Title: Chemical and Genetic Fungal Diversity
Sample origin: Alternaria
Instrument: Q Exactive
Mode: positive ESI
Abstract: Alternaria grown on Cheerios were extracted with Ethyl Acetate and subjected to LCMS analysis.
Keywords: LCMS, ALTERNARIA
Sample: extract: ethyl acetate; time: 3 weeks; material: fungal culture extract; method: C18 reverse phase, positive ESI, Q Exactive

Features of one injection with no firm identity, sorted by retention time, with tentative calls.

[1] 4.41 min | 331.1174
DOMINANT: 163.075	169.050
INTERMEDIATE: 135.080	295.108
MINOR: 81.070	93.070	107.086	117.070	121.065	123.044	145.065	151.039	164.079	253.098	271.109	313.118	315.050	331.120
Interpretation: Low-mass fragments fit 169.050 C8H9O4+, 135.080 C9H11O+, 107.086 C8H11+. Formula candidates: C18H19O6+ 0.69. Top candidate: [M+H]+ of C18H18O6.

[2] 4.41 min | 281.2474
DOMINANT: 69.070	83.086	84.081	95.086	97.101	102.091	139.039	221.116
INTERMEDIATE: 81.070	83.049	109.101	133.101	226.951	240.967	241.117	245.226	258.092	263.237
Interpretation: Neutral losses: H2O to 263.237, 2 H2O to 245.226. Low-mass fragments fit 97.101 C7H13+, 95.086 C7H11+, 83.086 C6H11+.

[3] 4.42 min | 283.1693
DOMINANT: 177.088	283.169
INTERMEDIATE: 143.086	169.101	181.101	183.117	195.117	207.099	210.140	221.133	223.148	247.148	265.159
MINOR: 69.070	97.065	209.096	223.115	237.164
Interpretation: Neutral losses: H2O to 265.159, 2 H2O to 247.148, CH2O2 to 237.164, C2H4O2 to 223.148. Tentative composition C19H23O2+.

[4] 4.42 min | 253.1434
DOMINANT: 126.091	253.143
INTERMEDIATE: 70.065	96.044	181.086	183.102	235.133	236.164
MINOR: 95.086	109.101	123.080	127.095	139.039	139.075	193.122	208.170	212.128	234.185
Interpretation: Neutral losses: H2O to 235.133. Low-mass fragments fit 139.039 C7H7O3+, 95.086 C7H11+, 70.065 C4H8N+. Commonly read as 70.065 (proline immonium), though other structures fit.

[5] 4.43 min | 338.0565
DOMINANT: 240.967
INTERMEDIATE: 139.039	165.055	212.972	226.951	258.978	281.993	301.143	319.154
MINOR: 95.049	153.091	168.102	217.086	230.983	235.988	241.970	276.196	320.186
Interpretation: Reads as inorganic or metal-containing ion. A better scan would help confirm this.

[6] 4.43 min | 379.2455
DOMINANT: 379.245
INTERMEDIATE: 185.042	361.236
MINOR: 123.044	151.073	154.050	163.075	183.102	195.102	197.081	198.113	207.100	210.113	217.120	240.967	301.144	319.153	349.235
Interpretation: Neutral losses: H2O to 361.236, CH2O to 349.235. C20H36NaO5+; most likely C20H36O5 as [M+Na]+. No structure assigned. A better scan would help confirm this.

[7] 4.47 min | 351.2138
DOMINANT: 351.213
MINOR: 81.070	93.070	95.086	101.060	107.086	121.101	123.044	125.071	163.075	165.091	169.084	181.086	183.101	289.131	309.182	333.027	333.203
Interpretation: Neutral losses: H2O to 333.203. Low-mass fragments fit 123.044 C7H7O2+, 101.060 C5H9O2+, 95.086 C7H11+.

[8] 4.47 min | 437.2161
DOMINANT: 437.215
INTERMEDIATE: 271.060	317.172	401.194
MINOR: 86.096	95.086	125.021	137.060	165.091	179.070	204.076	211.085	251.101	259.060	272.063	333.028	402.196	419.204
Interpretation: Neutral losses: 2 H2O to 401.194. Tentative composition C22H30N4NaO4+. A better scan would help confirm this.

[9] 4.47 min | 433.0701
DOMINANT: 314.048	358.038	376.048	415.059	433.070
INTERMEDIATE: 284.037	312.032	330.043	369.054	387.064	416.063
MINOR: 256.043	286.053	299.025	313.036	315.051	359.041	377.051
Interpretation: Likely iron adduct ion: FeC18H21N2O7+.

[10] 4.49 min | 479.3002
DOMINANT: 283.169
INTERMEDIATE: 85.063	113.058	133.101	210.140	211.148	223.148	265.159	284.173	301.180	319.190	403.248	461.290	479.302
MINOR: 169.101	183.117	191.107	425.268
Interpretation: Neutral losses: H2O to 461.290. C27H43O7+; most likely C27H42O7 as [M+H]+. No structure assigned. Likely class: Steroids and steroid derivatives.

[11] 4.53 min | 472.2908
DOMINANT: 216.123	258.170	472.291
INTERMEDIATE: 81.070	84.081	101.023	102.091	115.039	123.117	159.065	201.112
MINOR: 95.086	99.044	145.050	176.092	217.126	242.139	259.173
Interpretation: Tentative composition C24H42NO8+. A better scan would help confirm this.

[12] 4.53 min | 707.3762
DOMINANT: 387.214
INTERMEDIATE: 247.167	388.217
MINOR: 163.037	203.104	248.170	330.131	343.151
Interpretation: Formula candidates: C39H56NaO10+ 0.57. Top candidate: [M+Na]+ of C39H56O10.

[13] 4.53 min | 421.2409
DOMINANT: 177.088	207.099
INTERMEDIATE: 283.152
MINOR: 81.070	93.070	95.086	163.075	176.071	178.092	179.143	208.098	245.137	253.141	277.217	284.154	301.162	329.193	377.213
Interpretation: Likely COCOCN(COC)c1nc(N(COC)COC)nc(N(COC)COC)n1 (C16H32N6O7, [M+H]+). Likely class: Organonitrogen compounds.
Candidates for C16H32N6O7 [M+H]+, with the chance of each: COCOCN(COC)c1nc(N(COC)COC)nc(N(COC)COC)n1 (0.75) | other (0.25)

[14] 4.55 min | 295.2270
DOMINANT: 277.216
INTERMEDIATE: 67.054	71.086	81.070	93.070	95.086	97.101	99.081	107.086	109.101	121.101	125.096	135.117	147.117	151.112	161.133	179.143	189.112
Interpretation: Neutral losses: H2O to 277.216. Tentatively the lipid FA 18:3;O (C18H30O3, [M+H]+).

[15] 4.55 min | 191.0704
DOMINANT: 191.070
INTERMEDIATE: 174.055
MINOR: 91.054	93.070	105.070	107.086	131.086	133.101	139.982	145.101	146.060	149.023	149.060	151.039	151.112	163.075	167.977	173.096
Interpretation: Neutral losses: C3H6 to 149.023, C3H2O3 to 105.070. Tentative composition C11H11O3+. A better scan would help confirm this.

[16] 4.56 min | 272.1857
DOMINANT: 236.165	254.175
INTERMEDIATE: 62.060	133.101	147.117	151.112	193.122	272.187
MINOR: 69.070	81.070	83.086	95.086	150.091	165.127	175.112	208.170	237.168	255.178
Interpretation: Neutral losses: H2O to 254.175, 2 H2O to 236.165. Tentatively the lipid NAE 12:2;O2 (C14H25NO4, [M+H]+).

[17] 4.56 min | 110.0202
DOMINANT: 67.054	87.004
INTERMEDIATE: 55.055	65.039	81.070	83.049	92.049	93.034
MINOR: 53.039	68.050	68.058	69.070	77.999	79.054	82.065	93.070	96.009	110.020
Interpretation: Low-mass fragments fit 65.039 C5H5+.

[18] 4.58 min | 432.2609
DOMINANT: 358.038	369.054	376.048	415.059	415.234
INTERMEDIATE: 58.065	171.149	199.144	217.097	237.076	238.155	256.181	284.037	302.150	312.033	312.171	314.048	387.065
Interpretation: Neutral losses: NH3 to 415.234. Ion formula C22H34N5O4+; adduct and structure open. Much of the strong signal is not assigned to this ion.

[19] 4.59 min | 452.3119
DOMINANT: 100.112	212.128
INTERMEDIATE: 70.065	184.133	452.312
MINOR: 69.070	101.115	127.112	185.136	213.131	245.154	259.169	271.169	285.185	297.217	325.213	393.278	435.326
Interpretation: C24H42N3O5+; most likely C24H41N3O5 as [M+H]+. No structure assigned.

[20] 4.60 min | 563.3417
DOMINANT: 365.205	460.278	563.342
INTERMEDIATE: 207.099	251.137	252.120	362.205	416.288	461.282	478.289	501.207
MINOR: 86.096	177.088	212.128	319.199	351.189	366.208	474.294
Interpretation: C27H48N4NaO7+; most likely C27H48N4O7 as [M+Na]+. No structure assigned.

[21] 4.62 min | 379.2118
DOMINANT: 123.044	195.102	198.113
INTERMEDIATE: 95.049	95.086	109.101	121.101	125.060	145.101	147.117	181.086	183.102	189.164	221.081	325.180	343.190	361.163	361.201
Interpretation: Neutral losses: H2O to 361.201, 3 H2O to 325.180. C21H31O6+; most likely C21H30O6 as [M+H]+. No structure assigned.

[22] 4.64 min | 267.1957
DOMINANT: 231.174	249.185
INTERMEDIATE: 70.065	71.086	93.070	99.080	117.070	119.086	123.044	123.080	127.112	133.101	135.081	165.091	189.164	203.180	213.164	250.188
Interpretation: Neutral losses: H2O to 249.185, 2 H2O to 231.174, 3 H2O to 213.164, CH2O2 + H2O to 203.180. Low-mass fragments fit 135.081 C9H11O+, 99.080 C6H11O+, 71.086 C5H11+.

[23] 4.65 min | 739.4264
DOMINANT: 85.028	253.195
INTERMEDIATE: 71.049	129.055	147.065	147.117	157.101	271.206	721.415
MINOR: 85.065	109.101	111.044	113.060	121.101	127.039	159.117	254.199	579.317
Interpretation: Neutral losses: H2O to 721.415. Tentatively CC1OC(OC2C(OC3CCC4(C)C(=CCC5C4CCC4(C)C5CC5OC6(CCC(CO)CO6)C(C)C54)C3)OC(CO)C(O)C2O)C(O)C(O)C1O or a related isomer (C39H62O13, [M+H]+).

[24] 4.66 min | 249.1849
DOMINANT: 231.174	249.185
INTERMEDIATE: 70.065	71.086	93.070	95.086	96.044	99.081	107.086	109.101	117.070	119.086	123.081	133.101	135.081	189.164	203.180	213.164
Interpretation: Neutral losses: H2O to 231.174, 2 H2O to 213.164, CH2O2 to 203.180, C2H4O2 to 189.164. Low-mass fragments fit 133.101 C10H13+, 99.081 C6H11O+, 70.065 C4H8N+. Commonly read as 70.065 (proline immonium), though other structures fit.

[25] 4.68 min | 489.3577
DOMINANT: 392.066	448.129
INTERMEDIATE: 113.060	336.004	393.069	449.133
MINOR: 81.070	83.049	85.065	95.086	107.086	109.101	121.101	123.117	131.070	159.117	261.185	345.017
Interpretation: Tentative composition C30H49O5+. Much of the strong signal is not assigned to this ion.
